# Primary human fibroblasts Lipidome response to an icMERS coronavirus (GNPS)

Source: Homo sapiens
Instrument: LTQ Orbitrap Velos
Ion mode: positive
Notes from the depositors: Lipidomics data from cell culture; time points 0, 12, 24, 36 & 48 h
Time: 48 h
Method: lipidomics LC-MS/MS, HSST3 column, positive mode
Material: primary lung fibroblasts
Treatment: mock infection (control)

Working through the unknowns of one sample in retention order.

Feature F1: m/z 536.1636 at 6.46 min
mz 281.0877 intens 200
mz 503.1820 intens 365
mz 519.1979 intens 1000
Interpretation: Reads as siloxane background ion. This scan alone may not settle the call.

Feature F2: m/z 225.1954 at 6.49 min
mz 105.0336 intens 21 <C7H5O+>
mz 126.0915 intens 30 <C7H12NO+ (C6H13N lost)>
mz 138.0914 intens 15
mz 155.1180 intens 415 <C8H15N2O+ (C5H10 lost)>
mz 180.1747 intens 109 <C12H22N+ (CH3NO lost)>
mz 207.1382 intens 16
mz 207.1577 intens 14
mz 208.1696 intens 74 <C13H22NO+ (NH3 lost)>
mz 225.1963 intens 1000 <precursor>
Interpretation: Ion C13H25N2O+, likely [M+H]+ of C13H24N2O; structure open.

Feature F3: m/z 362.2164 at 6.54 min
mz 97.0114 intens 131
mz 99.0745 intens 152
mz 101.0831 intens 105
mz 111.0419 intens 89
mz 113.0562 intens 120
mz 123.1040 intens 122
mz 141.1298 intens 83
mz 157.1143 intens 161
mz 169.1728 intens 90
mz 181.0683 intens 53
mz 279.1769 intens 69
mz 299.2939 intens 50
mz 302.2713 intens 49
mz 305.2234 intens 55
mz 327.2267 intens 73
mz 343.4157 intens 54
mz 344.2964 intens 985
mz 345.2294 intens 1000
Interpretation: Tentative composition C17H32NO7+. This scan alone may not settle the call. Some main peaks are unassigned, so the spectrum may be mixed.

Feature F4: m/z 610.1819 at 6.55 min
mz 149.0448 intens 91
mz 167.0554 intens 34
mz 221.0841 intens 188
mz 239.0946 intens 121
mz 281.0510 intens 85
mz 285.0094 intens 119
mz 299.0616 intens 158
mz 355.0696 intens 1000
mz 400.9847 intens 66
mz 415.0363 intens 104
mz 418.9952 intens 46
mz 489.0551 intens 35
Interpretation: Reads as siloxane background ion.

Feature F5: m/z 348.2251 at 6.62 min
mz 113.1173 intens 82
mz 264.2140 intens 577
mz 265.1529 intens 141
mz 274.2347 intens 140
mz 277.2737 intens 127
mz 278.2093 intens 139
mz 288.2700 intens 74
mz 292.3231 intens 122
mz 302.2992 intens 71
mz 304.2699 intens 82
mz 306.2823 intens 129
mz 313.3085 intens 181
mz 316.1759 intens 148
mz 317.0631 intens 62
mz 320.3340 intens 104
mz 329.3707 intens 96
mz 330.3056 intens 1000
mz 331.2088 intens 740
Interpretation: Tentative composition C19H30N3O3+. This scan alone may not settle the call.

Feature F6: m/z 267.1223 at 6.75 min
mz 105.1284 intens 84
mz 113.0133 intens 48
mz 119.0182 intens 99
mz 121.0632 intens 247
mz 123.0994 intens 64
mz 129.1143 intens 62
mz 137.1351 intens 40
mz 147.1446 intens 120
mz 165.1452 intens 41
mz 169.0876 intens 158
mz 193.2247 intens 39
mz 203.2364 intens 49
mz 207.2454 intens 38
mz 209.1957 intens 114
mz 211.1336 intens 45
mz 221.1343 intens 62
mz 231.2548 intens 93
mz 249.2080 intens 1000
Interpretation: Tentative composition C14H19O5+. This scan alone may not settle the call. Some main peaks are unassigned, so the spectrum may be mixed.

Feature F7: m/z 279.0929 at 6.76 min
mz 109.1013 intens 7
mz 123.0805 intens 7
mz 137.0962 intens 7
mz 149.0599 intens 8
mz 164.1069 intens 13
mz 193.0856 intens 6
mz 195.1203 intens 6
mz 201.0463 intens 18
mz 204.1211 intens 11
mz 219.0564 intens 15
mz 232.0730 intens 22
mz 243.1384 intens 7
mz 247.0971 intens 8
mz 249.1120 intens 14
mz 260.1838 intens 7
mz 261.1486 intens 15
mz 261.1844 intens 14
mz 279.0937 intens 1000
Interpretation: Tentative composition C18H16OP+. This scan alone may not settle the call.

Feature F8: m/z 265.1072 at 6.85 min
mz 99.0442 intens 104 <C5H7O2+>
mz 111.0441 intens 190 <C6H7O2+>
mz 119.0492 intens 757 <C8H7O+>
mz 123.0805 intens 40
mz 129.0546 intens 1000 <C6H9O3+>
mz 137.0597 intens 146 <C8H9O2+>
mz 137.0961 intens 53 <C9H13O+>
mz 149.0597 intens 79 <C9H9O2+>
mz 151.0729 intens 81
mz 191.1068 intens 47 <C12H15O2+ (C2H2O3 lost)>
mz 205.1222 intens 59
mz 232.1330 intens 78
mz 233.0807 intens 49 <C13H13O4+ (CH4O lost)>
mz 233.1182 intens 54
mz 235.1663 intens 62
mz 247.1324 intens 43
mz 247.1690 intens 83
mz 265.1069 intens 909 <precursor>
Interpretation: Tentative composition C14H17O5+.
Structure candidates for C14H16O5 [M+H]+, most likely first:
23% Cc1ccc(C(=O)OC2COC3C(O)COC23)cc1
3% Cc1ccccc1C(=O)OC1COC2C(O)COC12 (in silico)
74% other

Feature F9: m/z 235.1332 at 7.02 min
mz 113.0611 intens 1000 <C6H9O2+>
mz 118.1413 intens 39
mz 135.0639 intens 105
mz 161.1195 intens 51
mz 167.0788 intens 426
mz 175.1540 intens 93
mz 177.1458 intens 32
mz 189.1210 intens 75
mz 191.1118 intens 36
mz 193.2000 intens 37
mz 217.1576 intens 432
Interpretation: Ion C14H19O3+, likely [M+H]+ of C14H18O3; structure open. This scan alone may not settle the call.

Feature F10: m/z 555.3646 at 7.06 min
mz 169.1248 intens 52
mz 216.1873 intens 44
mz 298.1911 intens 566
mz 341.2593 intens 136
mz 423.3868 intens 1000 <C27H51O3+>
mz 497.2345 intens 32
mz 537.2630 intens 48
Interpretation: Ion C29H51N2O8+, likely [M+H]+ of C29H50N2O8; structure open. This scan alone may not settle the call.

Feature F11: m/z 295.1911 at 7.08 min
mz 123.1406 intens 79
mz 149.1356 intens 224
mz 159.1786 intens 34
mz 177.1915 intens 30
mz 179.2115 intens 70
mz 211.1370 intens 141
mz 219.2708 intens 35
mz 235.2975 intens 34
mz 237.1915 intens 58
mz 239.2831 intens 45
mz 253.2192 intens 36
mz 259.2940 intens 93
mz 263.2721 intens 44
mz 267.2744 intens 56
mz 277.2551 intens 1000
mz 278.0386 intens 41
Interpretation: The ion is C17H27O4+. This scan alone may not settle the call. Some main peaks are unassigned, so the spectrum may be mixed.

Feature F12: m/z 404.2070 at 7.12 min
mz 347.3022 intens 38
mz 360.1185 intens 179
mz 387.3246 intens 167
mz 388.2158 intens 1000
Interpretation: The ion is C22H30NO6+. This scan alone may not settle the call. Some main peaks are unassigned, so the spectrum may be mixed.

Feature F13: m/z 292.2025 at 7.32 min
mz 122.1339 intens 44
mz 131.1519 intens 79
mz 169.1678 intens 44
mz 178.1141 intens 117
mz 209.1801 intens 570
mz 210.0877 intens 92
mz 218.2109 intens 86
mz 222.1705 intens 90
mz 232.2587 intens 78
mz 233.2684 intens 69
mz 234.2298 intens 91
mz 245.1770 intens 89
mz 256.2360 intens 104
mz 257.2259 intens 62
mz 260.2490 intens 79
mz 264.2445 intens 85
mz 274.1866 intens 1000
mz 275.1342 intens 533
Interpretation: Tentative composition C16H26N3O2+. This scan alone may not settle the call.

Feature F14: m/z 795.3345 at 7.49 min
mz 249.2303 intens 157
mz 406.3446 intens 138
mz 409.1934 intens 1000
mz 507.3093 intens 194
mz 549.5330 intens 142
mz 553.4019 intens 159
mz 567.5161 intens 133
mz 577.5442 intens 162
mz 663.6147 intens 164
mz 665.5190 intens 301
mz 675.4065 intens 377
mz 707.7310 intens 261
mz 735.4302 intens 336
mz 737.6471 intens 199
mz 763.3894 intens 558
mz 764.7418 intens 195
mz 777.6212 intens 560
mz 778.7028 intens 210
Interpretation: Tentative composition C44H52NaO12+. Another ion of the same compound would help confirm this. Some main peaks are unassigned, so the spectrum may be mixed.

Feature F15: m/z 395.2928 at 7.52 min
mz 106.9110 intens 46
mz 109.1009 intens 61 <C8H13+>
mz 129.0036 intens 35
mz 155.8277 intens 42
mz 162.8339 intens 40
mz 168.1673 intens 48
mz 243.0064 intens 39
mz 296.1768 intens 36
mz 297.1030 intens 37
mz 311.1789 intens 44
mz 335.2531 intens 106
mz 378.2653 intens 1000 <C23H32N5+ (NH3 lost)>
mz 395.2947 intens 503 <precursor>
Interpretation: Tentative composition C23H35N6+. This scan alone may not settle the call.

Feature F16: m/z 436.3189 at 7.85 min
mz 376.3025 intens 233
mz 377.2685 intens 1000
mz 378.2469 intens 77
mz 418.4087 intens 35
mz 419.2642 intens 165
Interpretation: Candidate ion formulas, none certain: C29H42NO2+ (score 0.43, explains 72%).

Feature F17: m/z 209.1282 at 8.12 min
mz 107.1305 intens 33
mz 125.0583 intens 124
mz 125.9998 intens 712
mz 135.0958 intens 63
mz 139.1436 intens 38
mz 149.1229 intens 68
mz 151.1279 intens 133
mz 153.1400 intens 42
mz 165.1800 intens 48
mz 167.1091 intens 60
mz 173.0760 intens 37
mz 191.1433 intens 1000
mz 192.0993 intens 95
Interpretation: The ion is C11H17N2O2+. This scan alone may not settle the call. Some main peaks are unassigned, so the spectrum may be mixed.

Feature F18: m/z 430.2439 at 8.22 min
mz 102.0916 intens 30
mz 115.0391 intens 78 <C5H7O3+>
mz 123.1170 intens 258 <C9H15+>
mz 159.0654 intens 147 <C7H11O4+>
mz 176.0918 intens 60 <C7H14NO4+>
mz 216.1231 intens 1000 <C10H18NO4+>
mz 242.1388 intens 58 <C12H20NO4+>
mz 430.2437 intens 73 <precursor>
Interpretation: Likely COC(=O)CCC(=O)OCCN1C(C)(C)CC(OC(=O)CCC(=O)OC)CC1(C)C (C21H35NO8, [M+H]+). Class: Carboxylic acids and derivatives.
Structure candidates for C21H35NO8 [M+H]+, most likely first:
77% COC(=O)CCC(=O)OCCN1C(C)(C)CC(OC(=O)CCC(=O)OC)CC1(C)C
23% other

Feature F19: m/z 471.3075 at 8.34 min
mz 102.0914 intens 1000 <C5H12NO+>
mz 123.1169 intens 186 <C9H15+>
mz 128.1070 intens 51 <C7H14NO+>
mz 184.1694 intens 81 <C11H22NO+>
mz 302.1963 intens 39
mz 424.3059 intens 57
mz 471.3060 intens 909 <precursor>
Interpretation: Ion C24H43N2O7+, likely [M+H]+ of C24H42N2O7; structure open.

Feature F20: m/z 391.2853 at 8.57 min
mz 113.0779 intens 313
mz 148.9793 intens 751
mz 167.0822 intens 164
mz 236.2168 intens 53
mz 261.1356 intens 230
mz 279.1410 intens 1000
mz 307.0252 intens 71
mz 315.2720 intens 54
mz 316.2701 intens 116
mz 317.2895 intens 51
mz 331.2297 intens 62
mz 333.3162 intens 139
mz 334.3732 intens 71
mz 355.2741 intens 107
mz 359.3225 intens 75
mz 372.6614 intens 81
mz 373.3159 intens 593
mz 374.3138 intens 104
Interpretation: Tentative composition C24H39O4+. This scan alone may not settle the call.

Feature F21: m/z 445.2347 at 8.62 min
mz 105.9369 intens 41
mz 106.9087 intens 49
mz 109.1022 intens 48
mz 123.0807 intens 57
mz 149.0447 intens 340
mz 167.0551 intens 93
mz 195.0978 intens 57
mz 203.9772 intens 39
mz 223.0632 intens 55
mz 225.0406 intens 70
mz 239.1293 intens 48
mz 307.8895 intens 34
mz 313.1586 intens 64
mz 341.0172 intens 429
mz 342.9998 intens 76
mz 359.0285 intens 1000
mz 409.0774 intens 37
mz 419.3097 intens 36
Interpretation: Reads as siloxane background ion.

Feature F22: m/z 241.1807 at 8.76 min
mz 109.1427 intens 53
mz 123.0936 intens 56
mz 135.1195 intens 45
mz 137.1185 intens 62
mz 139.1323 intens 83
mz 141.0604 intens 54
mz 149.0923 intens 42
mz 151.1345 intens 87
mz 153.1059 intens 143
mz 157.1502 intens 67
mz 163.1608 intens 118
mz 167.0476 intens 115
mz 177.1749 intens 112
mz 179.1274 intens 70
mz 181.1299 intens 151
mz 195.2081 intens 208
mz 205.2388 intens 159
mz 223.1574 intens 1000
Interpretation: The ion is C14H25O3+. This scan alone may not settle the call. Some main peaks are unassigned, so the spectrum may be mixed.

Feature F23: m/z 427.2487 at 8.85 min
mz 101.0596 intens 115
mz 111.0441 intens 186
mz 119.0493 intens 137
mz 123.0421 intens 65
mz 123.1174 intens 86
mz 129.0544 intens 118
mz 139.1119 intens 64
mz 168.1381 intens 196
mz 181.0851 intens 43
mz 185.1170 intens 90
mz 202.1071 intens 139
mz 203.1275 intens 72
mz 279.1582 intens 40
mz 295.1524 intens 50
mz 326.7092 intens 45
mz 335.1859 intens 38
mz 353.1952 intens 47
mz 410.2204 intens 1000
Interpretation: Losses from the precursor: NH3 to 410.2204. Small ions: 123.1174 C9H15+.

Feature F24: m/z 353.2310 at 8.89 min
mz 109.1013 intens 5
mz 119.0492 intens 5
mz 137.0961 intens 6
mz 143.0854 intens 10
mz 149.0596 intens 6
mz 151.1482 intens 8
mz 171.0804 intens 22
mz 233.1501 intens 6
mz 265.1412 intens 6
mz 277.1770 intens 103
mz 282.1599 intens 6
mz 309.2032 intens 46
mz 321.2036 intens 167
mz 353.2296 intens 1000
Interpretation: Losses from the precursor: CH4O to 321.2036. Candidate ion formulas, none certain: C20H33O5+ (score 0.72, explains 96%). Under C20H33O5+: fragment formulas: 321.2036 C19H29O4+, 309.2032 C18H29O4+, 277.1770 C17H25O3+, 171.0804 C12H11O+, 151.1482 C11H19+, 143.0854 C11H11+.

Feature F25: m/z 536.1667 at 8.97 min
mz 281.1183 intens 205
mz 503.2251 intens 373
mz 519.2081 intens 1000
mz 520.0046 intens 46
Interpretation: Reads as siloxane background ion. This scan alone may not settle the call.
